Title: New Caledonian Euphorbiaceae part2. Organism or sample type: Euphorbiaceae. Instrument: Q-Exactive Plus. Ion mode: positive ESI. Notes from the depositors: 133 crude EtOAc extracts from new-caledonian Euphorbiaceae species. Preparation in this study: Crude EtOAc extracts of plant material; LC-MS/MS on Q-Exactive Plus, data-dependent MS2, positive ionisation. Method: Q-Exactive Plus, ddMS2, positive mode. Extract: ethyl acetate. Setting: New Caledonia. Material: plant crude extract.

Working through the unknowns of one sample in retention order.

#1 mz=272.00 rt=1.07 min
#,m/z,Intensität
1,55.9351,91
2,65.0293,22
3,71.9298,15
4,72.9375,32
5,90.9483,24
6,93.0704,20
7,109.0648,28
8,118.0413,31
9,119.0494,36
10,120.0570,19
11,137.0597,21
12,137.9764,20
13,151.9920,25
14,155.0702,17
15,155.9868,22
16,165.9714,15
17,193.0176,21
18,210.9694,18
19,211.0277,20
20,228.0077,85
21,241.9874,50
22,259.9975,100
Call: Reads as iron adduct ion (FeC13H9N2Na+).

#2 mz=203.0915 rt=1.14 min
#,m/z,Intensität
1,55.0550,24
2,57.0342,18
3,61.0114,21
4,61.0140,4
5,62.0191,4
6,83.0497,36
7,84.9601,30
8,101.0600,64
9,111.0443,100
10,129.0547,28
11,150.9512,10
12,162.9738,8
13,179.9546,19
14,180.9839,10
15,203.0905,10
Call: Low-mass fragments fit 129.0547 C6H9O3+, 111.0443 C6H7O2+, 101.0600 C5H9O2+, 83.0497 C5H7O+, 57.0342 C3H5O+, 55.0550 C4H7+.

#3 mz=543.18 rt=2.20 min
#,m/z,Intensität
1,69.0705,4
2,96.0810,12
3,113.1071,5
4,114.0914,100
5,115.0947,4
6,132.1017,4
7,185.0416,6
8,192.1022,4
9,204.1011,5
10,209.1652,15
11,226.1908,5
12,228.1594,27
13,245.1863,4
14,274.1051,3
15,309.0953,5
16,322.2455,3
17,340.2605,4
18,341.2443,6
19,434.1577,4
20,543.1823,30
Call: Low-mass fragments fit 114.0914 C6H12NO+, 96.0810 C6H10N+.

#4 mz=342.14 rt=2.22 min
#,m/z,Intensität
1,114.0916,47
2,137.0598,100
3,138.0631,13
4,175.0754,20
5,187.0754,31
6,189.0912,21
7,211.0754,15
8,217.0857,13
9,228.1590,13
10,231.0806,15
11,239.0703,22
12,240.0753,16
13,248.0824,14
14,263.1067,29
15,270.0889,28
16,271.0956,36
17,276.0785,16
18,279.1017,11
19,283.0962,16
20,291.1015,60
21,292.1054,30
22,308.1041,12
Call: Tentative composition C20H21O5+. The selected precursor is its M+1 isotope peak.

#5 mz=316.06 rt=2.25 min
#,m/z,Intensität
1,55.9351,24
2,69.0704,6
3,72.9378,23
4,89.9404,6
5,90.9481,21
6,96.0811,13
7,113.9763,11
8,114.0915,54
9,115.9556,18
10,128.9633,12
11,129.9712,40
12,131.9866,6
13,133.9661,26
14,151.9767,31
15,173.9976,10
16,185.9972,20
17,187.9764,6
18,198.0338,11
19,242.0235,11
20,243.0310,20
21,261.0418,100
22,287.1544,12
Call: Reads as iron adduct ion (FeC12H20O6+).

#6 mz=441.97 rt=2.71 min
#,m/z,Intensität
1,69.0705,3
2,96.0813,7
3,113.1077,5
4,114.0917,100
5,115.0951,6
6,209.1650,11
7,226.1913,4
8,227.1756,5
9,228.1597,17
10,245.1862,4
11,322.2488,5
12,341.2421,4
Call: Low-mass fragments fit 114.0917 C6H12NO+, 96.0813 C6H10N+.

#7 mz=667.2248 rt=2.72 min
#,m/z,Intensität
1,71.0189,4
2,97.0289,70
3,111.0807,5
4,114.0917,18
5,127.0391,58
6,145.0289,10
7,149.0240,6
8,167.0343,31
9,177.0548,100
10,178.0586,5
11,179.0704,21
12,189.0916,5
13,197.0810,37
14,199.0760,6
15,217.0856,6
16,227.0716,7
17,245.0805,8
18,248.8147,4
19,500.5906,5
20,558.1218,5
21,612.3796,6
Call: Low-mass fragments fit 127.0391 C6H7O3+, 114.0917 C6H12NO+, 111.0807 C7H11O+, 97.0289 C5H5O2+.

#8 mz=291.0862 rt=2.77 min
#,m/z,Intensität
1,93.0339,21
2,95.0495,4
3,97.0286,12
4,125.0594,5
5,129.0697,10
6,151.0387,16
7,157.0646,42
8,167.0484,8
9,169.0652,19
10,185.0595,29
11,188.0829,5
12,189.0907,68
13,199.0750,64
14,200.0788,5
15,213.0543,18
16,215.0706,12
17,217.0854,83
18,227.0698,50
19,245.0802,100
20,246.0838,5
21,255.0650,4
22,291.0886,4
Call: Low-mass fragments fit 129.0697 C10H9+, 97.0286 C5H5O2+, 93.0339 C6H5O+.
